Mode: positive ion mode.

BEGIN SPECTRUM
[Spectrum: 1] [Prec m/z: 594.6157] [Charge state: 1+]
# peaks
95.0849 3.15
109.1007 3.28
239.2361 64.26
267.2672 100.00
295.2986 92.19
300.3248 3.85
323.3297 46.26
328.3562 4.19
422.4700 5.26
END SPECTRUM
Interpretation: Tentative formulas, best first: C39H80NO2+, score 0.87. Top candidate: [M+H]+ of C39H79NO2. If C39H80NO2+: peaks explained: 422.4700 C29H60N+, 328.3562 C21H46NO+, 323.3297 C22H43O+, 295.2986 C20H39O+, 267.2672 C18H35O+, 239.2361 C16H31O+. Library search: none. Eluted at 4001 s.

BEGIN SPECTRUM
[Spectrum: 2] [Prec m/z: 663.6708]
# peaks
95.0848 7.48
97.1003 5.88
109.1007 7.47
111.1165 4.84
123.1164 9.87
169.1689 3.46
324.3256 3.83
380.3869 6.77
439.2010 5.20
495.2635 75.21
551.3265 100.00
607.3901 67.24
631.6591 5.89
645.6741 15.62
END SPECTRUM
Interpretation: Low-mass fragments fit 123.1164 C9H15+, 109.1007 C8H13+, 97.1003 C7H13+, 95.0848 C7H11+. No formula scored well. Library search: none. Eluted at 4037 s.

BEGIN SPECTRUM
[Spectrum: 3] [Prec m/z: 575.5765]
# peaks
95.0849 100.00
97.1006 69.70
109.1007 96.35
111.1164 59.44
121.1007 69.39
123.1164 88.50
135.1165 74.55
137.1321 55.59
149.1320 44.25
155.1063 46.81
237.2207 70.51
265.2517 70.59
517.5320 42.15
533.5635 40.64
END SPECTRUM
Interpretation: Low-mass fragments fit 155.1063 C9H15O2+, 149.1320 C11H17+, 137.1321 C10H17+, 135.1165 C10H15+, 123.1164 C9H15+, 121.1007 C9H13+, 111.1164 C8H15+, 109.1007 C8H13+, 97.1006 C7H13+, 95.0849 C7H11+. No formula scored well. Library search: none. Eluted at 4038 s.

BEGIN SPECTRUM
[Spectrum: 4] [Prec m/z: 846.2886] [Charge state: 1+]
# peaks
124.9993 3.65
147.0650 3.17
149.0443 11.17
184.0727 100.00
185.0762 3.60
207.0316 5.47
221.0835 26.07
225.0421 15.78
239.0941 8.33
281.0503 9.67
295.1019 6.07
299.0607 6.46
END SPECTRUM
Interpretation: Reads as siloxane background ion. Eluted at 4045 s.

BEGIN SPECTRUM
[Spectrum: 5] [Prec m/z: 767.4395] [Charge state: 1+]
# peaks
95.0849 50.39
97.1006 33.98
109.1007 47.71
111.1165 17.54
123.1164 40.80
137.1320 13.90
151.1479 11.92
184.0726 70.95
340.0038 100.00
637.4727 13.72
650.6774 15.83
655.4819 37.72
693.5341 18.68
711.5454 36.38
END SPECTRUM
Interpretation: Low-mass fragments fit 151.1479 C11H19+, 137.1320 C10H17+, 123.1164 C9H15+, 111.1165 C8H15+, 109.1007 C8H13+, 97.1006 C7H13+, 95.0849 C7H11+. No formula scored well. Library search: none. Eluted at 3960 s.

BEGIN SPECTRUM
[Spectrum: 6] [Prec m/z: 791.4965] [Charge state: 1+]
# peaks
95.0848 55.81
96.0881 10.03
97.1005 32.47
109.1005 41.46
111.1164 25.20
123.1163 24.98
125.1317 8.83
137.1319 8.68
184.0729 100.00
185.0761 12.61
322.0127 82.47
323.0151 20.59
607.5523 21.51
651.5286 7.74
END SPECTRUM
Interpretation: Low-mass fragments fit 137.1319 C10H17+, 125.1317 C9H17+, 123.1163 C9H15+, 111.1164 C8H15+, 109.1005 C8H13+, 97.1005 C7H13+, 95.0848 C7H11+. No formula scored well. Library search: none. Eluted at 3965 s.

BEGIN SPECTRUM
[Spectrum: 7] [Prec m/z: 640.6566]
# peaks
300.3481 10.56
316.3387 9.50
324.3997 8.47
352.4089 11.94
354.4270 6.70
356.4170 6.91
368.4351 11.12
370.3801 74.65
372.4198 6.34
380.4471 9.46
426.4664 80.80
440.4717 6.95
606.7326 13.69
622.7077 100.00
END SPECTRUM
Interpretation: Best ion formula, uncertain: C41H86NO3+. Eluted at 3963 s.
Peak assignments: 426.4664 C28H60NO+

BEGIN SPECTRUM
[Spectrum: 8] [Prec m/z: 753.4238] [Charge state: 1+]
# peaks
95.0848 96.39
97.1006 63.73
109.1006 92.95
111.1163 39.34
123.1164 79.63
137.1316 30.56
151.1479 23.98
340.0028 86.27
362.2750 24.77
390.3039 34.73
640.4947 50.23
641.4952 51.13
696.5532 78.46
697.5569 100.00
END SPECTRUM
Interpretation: Low-mass fragments fit 151.1479 C11H19+, 137.1316 C10H17+, 123.1164 C9H15+, 111.1163 C8H15+, 109.1006 C8H13+, 97.1006 C7H13+, 95.0848 C7H11+. No formula scored well. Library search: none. Eluted at 4034 s.

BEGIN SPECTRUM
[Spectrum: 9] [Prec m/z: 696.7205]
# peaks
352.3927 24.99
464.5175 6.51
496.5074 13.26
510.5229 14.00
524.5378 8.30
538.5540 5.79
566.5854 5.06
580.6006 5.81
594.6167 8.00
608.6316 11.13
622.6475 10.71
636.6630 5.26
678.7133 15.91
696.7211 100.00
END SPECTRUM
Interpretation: Reads as inorganic or metal-containing ion. Eluted at 4050 s.

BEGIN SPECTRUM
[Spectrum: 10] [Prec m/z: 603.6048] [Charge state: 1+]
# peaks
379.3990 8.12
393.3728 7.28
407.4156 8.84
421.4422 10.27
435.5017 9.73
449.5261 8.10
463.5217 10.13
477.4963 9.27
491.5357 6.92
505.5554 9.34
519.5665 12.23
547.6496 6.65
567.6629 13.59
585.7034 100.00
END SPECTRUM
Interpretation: Best ion formula, uncertain: C41H79O2+. Another ion of the same compound would help confirm this. Some main peaks are unassigned, so the spectrum may be mixed. Eluted at 3980 s.

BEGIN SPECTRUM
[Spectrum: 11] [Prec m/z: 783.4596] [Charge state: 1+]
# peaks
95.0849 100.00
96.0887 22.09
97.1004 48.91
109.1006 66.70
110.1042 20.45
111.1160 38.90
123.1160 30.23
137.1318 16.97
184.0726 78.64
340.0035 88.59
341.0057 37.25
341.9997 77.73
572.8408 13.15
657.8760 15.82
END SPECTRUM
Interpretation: Low-mass fragments fit 137.1318 C10H17+, 123.1160 C9H15+, 111.1160 C8H15+, 109.1006 C8H13+, 97.1004 C7H13+, 95.0849 C7H11+. No formula scored well. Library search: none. Eluted at 4005 s.

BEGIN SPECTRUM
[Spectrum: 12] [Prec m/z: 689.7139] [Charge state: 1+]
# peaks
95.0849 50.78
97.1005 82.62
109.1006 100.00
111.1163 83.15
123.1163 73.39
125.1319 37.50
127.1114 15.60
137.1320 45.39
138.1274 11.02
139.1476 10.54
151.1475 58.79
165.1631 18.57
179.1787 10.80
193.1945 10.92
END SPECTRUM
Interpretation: Low-mass fragments fit 165.1631 C12H21+, 151.1475 C11H19+, 139.1476 C10H19+, 138.1274 C9H16N+, 137.1320 C10H17+, 127.1114 C8H15O+, 125.1319 C9H17+, 123.1163 C9H15+, 111.1163 C8H15+, 109.1006 C8H13+, 97.1005 C7H13+, 95.0849 C7H11+. No formula scored well. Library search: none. Eluted at 3971 s.

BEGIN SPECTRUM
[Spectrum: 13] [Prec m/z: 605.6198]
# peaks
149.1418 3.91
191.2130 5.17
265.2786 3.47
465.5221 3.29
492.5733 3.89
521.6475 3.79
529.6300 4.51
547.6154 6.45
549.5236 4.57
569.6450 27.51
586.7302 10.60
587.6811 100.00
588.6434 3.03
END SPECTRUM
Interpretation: Reads as inorganic or metal-containing ion. Eluted at 3997 s.

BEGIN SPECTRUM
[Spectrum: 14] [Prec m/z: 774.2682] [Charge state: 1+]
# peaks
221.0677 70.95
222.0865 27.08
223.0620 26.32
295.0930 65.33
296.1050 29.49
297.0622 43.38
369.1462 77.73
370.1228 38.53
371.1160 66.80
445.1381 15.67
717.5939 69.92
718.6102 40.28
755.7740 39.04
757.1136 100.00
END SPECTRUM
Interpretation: Reads as siloxane background ion. A better scan would help confirm this. Eluted at 3975 s.

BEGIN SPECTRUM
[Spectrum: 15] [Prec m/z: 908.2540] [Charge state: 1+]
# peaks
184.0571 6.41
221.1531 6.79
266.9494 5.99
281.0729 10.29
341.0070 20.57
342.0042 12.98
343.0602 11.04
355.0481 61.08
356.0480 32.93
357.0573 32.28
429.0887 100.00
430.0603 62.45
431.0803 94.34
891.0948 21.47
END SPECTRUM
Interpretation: Reads as siloxane background ion. A better scan would help confirm this. Eluted at 4043 s.

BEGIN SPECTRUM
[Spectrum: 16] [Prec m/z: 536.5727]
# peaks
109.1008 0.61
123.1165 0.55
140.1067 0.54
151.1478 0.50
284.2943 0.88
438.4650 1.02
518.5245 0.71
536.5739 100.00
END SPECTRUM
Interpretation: Best ion formula, uncertain: C36H74NO+. A better scan would help confirm this. Eluted at 3944 s.
Peak assignments: 536.5739 C36H74NO+ (precursor); 438.4650 C29H60NO+ (C7H14 lost); 284.2943 C18H38NO+; 151.1478 C11H19+; 123.1165 C9H15+; 109.1008 C8H13+
Structure candidates for C36H73NO [M+H]+, most likely first: 36-aminohexatriacontan-3-one, CCC(=O)CCCCCCCCCCCCCCCCCCCCCCCCCCCCCCCCCN: 0.22; 36-aminohexatriacontan-18-one, CCCCCCCCCCCCCCCCCC(=O)CCCCCCCCCCCCCCCCCCN: 0.07; N-octadecyloctadecanamide, CCCCCCCCCCCCCCCCCCNC(=O)CCCCCCCCCCCCCCCCC: 0.05; N-octadecan-3-yloctadecanamide, CCCCCCCCCCCCCCCCCC(=O)NC(CC)CCCCCCCCCCCCCCC: 0.03; other: 0.63

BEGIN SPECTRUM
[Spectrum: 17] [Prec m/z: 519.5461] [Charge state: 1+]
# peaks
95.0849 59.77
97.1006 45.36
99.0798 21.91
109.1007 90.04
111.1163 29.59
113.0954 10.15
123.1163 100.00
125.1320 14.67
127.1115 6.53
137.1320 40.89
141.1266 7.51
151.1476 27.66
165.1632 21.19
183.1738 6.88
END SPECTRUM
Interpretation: C36H71O+; most likely C36H70O as [M+H]+. No structure assigned. Eluted at 4045 s.
Peak assignments: 183.1738 C12H23O+; 165.1632 C12H21+; 151.1476 C11H19+; 141.1266 C9H17O+; 137.1320 C10H17+; 127.1115 C8H15O+; 125.1320 C9H17+; 123.1163 C9H15+; 113.0954 C7H13O+; 111.1163 C8H15+; 109.1007 C8H13+; 99.0798 C6H11O+; 97.1006 C7H13+; 95.0849 C7H11+
Structure candidates for C36H70O [M+H]+, most likely first: hexatriacont-27-en-2-one, CCCCCCCCC=CCCCCCCCCCCCCCCCCCCCCCCCCC(C)=O: 0.14; hexatriacont-27-en-18-one, CCCCCCCCC=CCCCCCCCCC(=O)CCCCCCCCCCCCCCCCC: 0.04; other: 0.82

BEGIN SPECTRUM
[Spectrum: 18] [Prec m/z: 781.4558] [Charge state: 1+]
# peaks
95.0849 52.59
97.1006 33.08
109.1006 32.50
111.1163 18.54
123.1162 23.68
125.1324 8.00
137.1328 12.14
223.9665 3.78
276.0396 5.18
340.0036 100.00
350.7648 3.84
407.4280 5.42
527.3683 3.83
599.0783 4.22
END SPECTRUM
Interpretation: Low-mass fragments fit 125.1324 C9H17+, 123.1162 C9H15+, 111.1163 C8H15+, 109.1006 C8H13+, 97.1006 C7H13+, 95.0849 C7H11+. No formula scored well. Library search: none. Eluted at 4005 s.

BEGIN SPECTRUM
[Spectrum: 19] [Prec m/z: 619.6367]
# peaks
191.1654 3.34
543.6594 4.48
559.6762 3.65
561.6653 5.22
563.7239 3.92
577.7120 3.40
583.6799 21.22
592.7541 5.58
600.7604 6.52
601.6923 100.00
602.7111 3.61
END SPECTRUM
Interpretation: Reads as inorganic or metal-containing ion. Eluted at 4030 s.

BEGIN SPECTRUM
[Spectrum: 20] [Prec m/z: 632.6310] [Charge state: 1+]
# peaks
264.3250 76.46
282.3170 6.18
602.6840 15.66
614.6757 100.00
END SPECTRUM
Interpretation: Composition C42H82NO2+; not identified further. A better scan would help confirm this. Some main peaks are unassigned, so the spectrum may be mixed. Eluted at 3992 s.

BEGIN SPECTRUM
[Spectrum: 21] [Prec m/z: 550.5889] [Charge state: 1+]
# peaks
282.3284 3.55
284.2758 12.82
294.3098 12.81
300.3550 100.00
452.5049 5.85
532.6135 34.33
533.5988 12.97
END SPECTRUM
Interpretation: Composition C37H76NO+; not identified further. A better scan would help confirm this. Eluted at 3999 s.

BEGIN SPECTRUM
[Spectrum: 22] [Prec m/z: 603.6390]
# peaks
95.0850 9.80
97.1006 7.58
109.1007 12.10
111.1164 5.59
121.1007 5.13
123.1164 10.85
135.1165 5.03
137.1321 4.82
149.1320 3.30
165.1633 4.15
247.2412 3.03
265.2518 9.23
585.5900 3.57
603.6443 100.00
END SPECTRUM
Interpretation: Tentative formulas, best first: C42H83O+, score 0.64. Top candidate: [M+H]+ of C42H82O. If C42H83O+: peaks explained: 265.2518 C18H33O+, 247.2412 C18H31+, 165.1633 C12H21+, 149.1320 C11H17+, 137.1321 C10H17+, 135.1165 C10H15+, 123.1164 C9H15+, 121.1007 C9H13+, 111.1164 C8H15+, 109.1007 C8H13+, 97.1006 C7H13+, 95.0850 C7H11+. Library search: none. Eluted at 4055 s.

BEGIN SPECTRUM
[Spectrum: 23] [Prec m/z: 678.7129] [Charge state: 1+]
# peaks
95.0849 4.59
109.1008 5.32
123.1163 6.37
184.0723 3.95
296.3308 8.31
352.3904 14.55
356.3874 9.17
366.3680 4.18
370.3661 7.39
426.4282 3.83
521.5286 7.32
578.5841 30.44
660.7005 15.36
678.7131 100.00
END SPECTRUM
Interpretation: Low-mass fragments fit 123.1163 C9H15+, 109.1008 C8H13+, 95.0849 C7H11+. No formula scored well. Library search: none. Eluted at 3972 s.

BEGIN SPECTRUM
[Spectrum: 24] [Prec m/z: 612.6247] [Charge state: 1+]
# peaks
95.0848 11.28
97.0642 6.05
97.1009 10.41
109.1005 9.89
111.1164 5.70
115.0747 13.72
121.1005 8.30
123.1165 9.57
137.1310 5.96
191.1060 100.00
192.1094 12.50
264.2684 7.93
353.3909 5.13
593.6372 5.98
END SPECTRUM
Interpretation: Tentative formulas, best first: C39H82NO3+, score 0.57. If C39H82NO3+: fragment formulas: 264.2684 C18H34N+, 137.1310 C10H17+, 123.1165 C9H15+, 121.1005 C9H13+, 115.0747 C6H11O2+, 111.1164 C8H15+, 109.1005 C8H13+, 97.1009 C7H13+, 97.0642 C6H9O+, 95.0848 C7H11+. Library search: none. Eluted at 3981 s.

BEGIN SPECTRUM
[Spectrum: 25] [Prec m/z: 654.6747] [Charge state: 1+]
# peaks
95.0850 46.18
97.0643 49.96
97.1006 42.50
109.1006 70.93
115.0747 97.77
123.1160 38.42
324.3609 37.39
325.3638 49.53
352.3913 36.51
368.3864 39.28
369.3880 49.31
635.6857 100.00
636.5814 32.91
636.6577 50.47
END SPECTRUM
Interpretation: Best ion formula, uncertain: C42H88NO3+. A better scan would help confirm this. Eluted at 4033 s.

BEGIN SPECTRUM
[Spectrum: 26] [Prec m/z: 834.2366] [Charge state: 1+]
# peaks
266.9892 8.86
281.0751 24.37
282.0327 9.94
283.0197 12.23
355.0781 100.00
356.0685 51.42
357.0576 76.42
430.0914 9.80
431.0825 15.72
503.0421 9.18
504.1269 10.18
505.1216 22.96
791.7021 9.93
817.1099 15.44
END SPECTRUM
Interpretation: Reads as siloxane background ion. A better scan would help confirm this. Eluted at 3966 s.

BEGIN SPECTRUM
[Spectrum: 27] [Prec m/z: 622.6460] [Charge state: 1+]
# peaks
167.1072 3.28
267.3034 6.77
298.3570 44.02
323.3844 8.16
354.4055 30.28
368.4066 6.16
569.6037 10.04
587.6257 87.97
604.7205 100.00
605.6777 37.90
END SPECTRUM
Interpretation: Composition C41H84NO2+; not identified further. A better scan would help confirm this. Some main peaks are unassigned, so the spectrum may be mixed. Eluted at 4048 s.

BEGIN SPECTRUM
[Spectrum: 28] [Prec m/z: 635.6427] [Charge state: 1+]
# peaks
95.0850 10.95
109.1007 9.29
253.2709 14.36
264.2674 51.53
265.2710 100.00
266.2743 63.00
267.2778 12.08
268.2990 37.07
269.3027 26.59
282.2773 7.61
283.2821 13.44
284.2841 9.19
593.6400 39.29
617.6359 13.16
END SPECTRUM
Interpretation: Low-mass fragments fit 109.1007 C8H13+, 95.0850 C7H11+. No formula scored well. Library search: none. Eluted at 3993 s.

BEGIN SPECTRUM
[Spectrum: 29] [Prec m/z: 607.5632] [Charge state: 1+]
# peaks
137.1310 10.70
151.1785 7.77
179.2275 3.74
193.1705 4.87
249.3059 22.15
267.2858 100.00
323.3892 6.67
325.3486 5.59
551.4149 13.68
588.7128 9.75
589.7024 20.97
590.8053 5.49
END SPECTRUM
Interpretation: Best ion formula, uncertain: C39H75O4+. A better scan would help confirm this. Eluted at 3967 s.

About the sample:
Organism or sample type: Homo sapiens
MS platform: LTQ Orbitrap Velos
Material: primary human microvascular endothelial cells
Time: 48 h
Method: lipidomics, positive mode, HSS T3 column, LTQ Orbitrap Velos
Extract: MPLEx chloroform phase (lipids)
Treatment: mock infection
Data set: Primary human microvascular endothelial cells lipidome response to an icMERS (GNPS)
Keywords: omics, lipidomics, MERS-CoV
